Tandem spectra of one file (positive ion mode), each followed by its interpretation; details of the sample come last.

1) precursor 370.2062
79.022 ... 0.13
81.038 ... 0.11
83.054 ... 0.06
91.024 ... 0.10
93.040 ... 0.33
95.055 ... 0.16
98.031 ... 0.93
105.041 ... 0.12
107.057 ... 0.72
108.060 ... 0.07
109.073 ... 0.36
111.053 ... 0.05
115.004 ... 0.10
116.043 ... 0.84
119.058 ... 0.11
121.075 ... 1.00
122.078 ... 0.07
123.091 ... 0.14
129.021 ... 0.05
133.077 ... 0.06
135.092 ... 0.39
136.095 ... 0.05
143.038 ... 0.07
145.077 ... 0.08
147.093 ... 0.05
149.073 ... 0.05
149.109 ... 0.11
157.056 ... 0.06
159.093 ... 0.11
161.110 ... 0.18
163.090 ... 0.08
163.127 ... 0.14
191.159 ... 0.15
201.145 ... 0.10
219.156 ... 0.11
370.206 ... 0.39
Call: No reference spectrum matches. No confident formula. Low-mass fragments fit 135.092 C8H11N2+, 133.077 C8H9N2+. Retention 2.9 min.

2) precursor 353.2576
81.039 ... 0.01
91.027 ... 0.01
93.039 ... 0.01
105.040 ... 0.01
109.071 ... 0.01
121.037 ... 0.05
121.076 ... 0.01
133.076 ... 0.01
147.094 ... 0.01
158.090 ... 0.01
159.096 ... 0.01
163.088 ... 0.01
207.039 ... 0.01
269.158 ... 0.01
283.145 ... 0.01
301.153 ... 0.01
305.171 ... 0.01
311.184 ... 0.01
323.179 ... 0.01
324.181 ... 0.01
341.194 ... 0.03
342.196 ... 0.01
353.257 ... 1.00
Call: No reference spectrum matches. No confident formula. Low-mass fragments fit 133.076 C8H9N2+, 121.076 C7H9N2+. Retention 3.2 min.

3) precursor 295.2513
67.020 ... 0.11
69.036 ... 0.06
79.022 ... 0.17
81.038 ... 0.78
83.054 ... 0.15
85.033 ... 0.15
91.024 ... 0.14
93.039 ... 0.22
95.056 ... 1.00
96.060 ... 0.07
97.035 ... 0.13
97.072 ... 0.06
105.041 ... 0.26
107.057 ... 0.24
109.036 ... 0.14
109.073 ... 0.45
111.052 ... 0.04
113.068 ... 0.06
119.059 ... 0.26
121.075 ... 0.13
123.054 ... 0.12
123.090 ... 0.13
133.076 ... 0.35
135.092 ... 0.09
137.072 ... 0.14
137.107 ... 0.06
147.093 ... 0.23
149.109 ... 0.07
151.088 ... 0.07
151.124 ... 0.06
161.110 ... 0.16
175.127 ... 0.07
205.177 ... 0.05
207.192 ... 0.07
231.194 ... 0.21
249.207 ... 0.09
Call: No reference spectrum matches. No confident formula. Low-mass fragments fit 137.107 C8H13N2+. Retention 3.3 min.

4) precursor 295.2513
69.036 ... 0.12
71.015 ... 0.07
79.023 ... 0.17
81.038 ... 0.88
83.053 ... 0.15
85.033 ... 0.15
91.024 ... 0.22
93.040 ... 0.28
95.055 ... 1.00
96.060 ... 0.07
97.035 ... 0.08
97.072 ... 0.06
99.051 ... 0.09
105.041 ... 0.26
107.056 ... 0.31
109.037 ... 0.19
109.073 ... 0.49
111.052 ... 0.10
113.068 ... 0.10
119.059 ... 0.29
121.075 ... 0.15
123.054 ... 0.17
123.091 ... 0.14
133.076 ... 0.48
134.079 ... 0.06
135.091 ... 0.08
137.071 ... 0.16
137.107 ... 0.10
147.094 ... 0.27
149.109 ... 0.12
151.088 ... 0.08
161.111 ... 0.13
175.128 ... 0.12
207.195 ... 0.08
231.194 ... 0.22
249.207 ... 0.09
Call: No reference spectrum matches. No confident formula. Low-mass fragments fit 137.071 C7H9N2O+. Retention 3.2 min.

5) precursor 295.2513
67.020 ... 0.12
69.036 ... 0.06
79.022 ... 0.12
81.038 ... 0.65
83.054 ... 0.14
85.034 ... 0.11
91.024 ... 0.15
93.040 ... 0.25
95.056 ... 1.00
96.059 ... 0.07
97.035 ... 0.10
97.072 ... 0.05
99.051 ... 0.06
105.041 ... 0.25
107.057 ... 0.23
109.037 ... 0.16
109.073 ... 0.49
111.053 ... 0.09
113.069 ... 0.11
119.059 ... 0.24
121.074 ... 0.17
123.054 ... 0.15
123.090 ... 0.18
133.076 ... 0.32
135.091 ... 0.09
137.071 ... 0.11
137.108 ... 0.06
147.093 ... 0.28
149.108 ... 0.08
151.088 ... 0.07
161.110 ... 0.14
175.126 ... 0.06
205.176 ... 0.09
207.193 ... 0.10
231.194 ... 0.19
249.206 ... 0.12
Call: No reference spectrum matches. No confident formula. Low-mass fragments fit 137.108 C8H13N2+, 137.071 C7H9N2O+. Retention 3.2 min.

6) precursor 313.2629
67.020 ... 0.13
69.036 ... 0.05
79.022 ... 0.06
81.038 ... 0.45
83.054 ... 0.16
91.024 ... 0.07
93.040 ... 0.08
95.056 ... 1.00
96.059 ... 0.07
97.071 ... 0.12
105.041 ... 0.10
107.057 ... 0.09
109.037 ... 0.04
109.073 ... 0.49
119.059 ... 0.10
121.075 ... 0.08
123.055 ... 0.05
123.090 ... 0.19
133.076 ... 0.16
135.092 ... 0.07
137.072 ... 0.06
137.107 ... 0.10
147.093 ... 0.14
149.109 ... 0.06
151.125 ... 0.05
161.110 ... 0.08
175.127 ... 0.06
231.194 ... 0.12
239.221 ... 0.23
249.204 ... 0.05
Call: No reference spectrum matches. No confident formula. Low-mass fragments fit 137.107 C8H13N2+, 135.092 C8H11N2+, 133.076 C8H9N2+. Retention 3.3 min.

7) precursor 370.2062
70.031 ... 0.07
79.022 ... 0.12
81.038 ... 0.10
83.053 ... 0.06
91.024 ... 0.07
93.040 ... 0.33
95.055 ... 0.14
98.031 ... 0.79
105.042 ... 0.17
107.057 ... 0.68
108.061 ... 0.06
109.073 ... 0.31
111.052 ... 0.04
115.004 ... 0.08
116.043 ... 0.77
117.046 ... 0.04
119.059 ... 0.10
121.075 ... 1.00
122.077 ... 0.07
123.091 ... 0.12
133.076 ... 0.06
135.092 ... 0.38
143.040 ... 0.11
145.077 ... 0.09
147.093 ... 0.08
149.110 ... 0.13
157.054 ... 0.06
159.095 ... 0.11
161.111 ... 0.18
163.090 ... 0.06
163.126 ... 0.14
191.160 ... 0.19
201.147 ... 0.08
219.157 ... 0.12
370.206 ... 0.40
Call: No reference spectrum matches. No confident formula. Low-mass fragments fit 145.077 C9H9N2+, 133.076 C8H9N2+. Retention 2.9 min.

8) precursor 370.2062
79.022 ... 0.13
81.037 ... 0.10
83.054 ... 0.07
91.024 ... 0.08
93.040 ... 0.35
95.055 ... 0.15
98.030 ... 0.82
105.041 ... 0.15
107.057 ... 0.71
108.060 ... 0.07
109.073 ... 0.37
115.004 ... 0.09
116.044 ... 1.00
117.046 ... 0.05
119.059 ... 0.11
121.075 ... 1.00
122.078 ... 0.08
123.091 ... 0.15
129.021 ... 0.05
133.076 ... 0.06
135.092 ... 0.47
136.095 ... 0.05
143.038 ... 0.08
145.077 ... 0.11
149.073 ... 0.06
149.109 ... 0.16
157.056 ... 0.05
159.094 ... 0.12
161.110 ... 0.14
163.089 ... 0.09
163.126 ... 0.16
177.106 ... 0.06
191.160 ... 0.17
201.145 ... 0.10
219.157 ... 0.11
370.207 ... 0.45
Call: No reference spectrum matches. No confident formula. Low-mass fragments fit 135.092 C8H11N2+, 133.076 C8H9N2+. Retention 3.0 min.

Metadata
Species: Moorena bouillonii
Acquired on: impact HD
Sample metadata: shrimp association: shrimp; material: cyanobacterial biomass; latitude and longitude as deposited: 10.55 S, 151.04 E; extract: dichloromethane-methanol (2:1); setting: Papua New Guinea
Data set: Moorena bouillonii extracts
Tags: Cyanobacterium, Moorena bouillonii
Accession: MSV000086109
